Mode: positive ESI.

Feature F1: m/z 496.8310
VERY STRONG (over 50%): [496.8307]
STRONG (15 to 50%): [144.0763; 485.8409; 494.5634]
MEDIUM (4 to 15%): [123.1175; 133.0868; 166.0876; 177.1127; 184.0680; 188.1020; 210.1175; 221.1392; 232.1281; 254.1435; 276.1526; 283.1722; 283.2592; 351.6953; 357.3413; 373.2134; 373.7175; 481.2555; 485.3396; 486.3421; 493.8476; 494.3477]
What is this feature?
Small ions: 144.0763 C5H10N3O2+, 123.1175 C9H15+. No formula scored well. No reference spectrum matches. Retention time: 8.6 min.

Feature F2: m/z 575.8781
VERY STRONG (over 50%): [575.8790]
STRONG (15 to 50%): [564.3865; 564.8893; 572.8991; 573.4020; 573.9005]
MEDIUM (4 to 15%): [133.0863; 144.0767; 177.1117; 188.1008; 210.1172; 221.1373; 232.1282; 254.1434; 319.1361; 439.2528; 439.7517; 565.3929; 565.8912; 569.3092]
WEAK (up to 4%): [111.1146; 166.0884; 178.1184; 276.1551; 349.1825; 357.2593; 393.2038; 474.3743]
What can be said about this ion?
Small ions: 144.0767 C5H10N3O2+, 133.0863 C6H13O3+. Commonly read as 133.0863 (polyethylene glycol unit), though other structures fit. No formula scored well. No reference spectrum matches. Retention time: 8.6 min.

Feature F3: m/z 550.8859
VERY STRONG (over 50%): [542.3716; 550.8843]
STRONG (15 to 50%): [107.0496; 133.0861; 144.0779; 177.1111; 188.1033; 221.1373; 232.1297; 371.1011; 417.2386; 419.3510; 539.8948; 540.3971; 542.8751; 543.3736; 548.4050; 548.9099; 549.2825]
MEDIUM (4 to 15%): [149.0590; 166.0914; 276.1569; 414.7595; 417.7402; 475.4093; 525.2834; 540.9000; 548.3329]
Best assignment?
Small ions: 133.0861 C6H13O3+, 107.0496 C7H7O+. Commonly read as 133.0861 (polyethylene glycol unit), though other structures fit. No formula scored well. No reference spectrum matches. Retention time: 8.7 min.

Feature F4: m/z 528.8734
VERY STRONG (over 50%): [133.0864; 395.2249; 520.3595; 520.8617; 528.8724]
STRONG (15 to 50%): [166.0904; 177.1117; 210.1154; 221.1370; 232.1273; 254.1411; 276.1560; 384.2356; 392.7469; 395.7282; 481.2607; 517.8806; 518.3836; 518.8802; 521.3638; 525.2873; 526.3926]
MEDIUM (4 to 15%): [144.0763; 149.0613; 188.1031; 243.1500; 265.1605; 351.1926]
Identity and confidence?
Small ions: 144.0763 C5H10N3O2+, 133.0864 C6H13O3+. Commonly read as 133.0864 (polyethylene glycol unit), though other structures fit. No formula scored well. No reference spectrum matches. Retention time: 8.7 min.

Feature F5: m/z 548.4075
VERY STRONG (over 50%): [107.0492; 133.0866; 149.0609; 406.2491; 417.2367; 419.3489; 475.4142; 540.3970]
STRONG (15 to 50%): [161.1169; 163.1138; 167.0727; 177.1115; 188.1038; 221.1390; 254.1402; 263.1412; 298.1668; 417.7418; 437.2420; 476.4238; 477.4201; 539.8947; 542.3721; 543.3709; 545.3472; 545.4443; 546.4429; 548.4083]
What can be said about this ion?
Small ions: 133.0866 C6H13O3+, 107.0492 C7H7O+. Commonly read as 133.0866 (polyethylene glycol unit), though other structures fit. No formula scored well. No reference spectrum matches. Retention time: 8.7 min.

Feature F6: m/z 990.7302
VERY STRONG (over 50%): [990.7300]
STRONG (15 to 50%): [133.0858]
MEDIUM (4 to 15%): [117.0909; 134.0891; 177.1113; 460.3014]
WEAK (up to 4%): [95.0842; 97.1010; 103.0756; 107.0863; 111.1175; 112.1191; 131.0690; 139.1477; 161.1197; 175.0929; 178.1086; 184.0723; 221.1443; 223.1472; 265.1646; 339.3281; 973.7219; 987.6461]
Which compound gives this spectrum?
Small ions: 139.1477 C10H19+, 133.0858 C6H13O3+, 117.0909 C6H13O2+, 111.1175 C8H15+, 103.0756 C5H11O2+, 97.1010 C7H13+. Commonly read as 133.0858 (polyethylene glycol unit), though other structures fit. No formula scored well. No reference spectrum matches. Retention time: 8.8 min.

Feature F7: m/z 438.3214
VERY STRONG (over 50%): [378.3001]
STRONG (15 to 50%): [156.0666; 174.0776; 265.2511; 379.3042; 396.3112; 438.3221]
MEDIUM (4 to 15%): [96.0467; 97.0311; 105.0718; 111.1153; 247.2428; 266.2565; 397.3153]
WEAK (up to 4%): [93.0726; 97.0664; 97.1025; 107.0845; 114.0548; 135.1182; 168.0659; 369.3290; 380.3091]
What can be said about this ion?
Tentative composition C25H44NO5+. A better scan would help confirm this. Retention time: 8.8 min.
Peaks:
- 438.3221 C25H44NO5+ precursor
- 396.3112 C23H42NO4+ (C2H2O lost)
- 378.3001 C23H40NO3+ (C2H4O2 lost)
- 247.2428 C18H31+

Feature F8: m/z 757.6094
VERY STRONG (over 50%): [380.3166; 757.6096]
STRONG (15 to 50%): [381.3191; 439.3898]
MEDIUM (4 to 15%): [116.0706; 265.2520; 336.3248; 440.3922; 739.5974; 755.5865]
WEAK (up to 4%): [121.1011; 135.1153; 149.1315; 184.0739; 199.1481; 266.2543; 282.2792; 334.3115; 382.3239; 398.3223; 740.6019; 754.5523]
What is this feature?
Precursor loses H2O to 739.5974. Small ions: 116.0706 C5H10NO2+. No formula scored well. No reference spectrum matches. Retention time: 8.9 min.

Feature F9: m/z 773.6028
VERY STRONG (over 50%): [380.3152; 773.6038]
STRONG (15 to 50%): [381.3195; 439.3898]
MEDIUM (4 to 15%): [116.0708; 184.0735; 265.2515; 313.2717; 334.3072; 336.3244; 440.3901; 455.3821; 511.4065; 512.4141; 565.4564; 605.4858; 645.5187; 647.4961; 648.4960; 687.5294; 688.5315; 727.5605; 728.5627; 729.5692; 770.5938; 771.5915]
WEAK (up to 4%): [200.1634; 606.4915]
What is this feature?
Precursor loses C2H6O to 727.5605. Small ions: 116.0708 C5H10NO2+. No formula scored well. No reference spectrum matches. Retention time: 9.0 min.

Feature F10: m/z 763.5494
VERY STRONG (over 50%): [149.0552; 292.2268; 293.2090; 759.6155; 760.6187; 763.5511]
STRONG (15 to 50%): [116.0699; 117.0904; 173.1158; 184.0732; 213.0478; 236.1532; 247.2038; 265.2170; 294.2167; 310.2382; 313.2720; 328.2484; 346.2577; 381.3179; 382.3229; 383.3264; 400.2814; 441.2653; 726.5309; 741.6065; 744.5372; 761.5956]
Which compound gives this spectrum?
Small ions: 116.0699 C5H10NO2+. No formula scored well. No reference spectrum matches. Retention time: 9.1 min.

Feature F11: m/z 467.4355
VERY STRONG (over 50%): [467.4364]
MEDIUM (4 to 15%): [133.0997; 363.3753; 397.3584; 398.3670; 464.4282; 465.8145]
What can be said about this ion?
Tentative composition C32H55N2+. Retention time: 9.2 min.

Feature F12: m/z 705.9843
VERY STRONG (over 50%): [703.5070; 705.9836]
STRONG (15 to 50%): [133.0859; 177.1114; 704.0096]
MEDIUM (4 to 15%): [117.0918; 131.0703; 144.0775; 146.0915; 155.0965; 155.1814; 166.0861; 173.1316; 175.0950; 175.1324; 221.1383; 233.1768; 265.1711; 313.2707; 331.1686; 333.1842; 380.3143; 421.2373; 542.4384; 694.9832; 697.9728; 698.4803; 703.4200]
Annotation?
Small ions: 133.0859 C6H13O3+, 131.0703 C6H11O3+. Commonly read as 133.0859 (polyethylene glycol unit), though other structures fit. No formula scored well. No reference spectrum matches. Retention time: 9.3 min.

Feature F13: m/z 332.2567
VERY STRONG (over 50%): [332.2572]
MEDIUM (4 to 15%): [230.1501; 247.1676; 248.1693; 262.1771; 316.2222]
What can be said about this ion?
Tentative composition C19H35NNaO2+. Retention time: 9.3 min.
Peaks:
- 332.2572 C19H35NNaO2+ precursor
- 262.1771 C14H25NNaO2+ (C5H10 lost)
- 247.1676 C14H24NaO2+ (C5H11N lost)
Structure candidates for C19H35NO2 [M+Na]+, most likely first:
- dicyclomine, CCN(CC)CCOC(=O)C1(C2CCCCC2)CCCCC1 0.48
- something else 0.52

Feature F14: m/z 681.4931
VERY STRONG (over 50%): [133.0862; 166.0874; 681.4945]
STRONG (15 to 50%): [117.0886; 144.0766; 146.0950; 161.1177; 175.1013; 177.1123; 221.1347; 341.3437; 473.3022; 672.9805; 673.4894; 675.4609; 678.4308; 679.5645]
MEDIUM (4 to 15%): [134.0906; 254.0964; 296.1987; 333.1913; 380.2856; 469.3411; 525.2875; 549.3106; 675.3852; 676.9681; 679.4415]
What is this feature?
Small ions: 161.1177 C8H17O3+, 144.0766 C5H10N3O2+, 133.0862 C6H13O3+. Commonly read as 133.0862 (polyethylene glycol unit), though other structures fit. No formula scored well. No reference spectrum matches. Retention time: 9.3 min.

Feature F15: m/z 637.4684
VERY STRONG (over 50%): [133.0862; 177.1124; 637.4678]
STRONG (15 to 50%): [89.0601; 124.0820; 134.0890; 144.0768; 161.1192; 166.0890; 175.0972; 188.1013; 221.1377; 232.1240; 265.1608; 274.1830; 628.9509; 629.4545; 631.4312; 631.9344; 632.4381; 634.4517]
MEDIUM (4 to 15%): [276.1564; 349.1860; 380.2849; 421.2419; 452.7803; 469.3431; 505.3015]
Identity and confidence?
Small ions: 144.0768 C5H10N3O2+, 133.0862 C6H13O3+, 89.0601 C4H9O2+. Commonly read as 133.0862 (polyethylene glycol unit), 89.0601 (polyethylene glycol unit), though other structures fit. No formula scored well. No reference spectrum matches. Retention time: 9.4 min.

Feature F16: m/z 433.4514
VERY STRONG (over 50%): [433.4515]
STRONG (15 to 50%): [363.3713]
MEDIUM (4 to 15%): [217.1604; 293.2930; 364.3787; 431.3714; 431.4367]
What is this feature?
Tentative composition C29H57N2+. Retention time: 9.4 min.

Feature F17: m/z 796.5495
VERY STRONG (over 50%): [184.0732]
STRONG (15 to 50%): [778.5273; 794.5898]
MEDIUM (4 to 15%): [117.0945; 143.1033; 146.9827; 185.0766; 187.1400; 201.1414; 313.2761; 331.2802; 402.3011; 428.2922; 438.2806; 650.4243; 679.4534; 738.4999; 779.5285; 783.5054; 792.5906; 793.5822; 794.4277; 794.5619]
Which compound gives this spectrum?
Ion C44H79NO9P+, likely [M+H]+ of C44H78NO9P; structure open. Class: Glycerophospholipids. Retention time: 9.4 min.
Peaks:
- 428.2922 C23H43NO4P+
- 402.3011 C25H40NO3+
- 313.2761 C22H35N+•
- 184.0732 C5H15NO4P+

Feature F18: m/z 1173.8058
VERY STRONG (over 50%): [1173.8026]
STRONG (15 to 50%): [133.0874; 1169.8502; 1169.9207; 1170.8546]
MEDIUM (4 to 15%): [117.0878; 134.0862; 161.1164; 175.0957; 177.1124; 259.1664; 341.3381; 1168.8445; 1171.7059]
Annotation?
Tentative composition C58H118NaO21+. Retention time: 9.5 min.

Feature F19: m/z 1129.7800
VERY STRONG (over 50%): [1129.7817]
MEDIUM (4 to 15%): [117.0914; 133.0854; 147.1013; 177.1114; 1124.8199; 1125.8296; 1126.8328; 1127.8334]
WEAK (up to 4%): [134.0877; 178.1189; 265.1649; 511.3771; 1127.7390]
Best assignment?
Small ions: 147.1013 C7H15O3+, 117.0914 C6H13O2+. No formula scored well. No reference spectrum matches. Retention time: 9.5 min.

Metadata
Organism: Cyanobacteria
Mass spectrometer: maXis
Project: Cyanobacteria Plate 32 33 34
Tags: cyanobacterial extracts
